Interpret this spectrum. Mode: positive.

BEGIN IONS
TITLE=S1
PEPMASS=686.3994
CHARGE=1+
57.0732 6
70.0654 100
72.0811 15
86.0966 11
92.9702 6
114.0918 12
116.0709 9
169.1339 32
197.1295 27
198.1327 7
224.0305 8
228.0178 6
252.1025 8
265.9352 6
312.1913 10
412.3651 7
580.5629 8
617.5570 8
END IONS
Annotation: By mass alone: 169.1339 C9H17N2O+, 116.0709 C5H10NO2+, 114.0918 C6H12NO+, 86.0966 C5H12N+, 72.0811 C4H10N+, 70.0654 C4H8N+. Commonly read as 70.0654 (proline immonium), though other structures fit. Formula: undetermined. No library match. Eluted at 299 s.

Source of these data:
Organism or sample type: Staphylococcus aureus
Mass spectrometer: Q Exactive
Preparation in this study: Culture supernatant sampled every 30 min; reverse-phase C18 LC-MS/MS on a Q Exactive, electrospray positive mode.
Material: culture supernatant
Strain: USA300
Medium: RPMI + 10% LB
Time: 60 min
Method: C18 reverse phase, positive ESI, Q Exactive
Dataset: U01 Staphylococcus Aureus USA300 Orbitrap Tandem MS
Tags: RPMI, CA-MHB, Exometabolomics
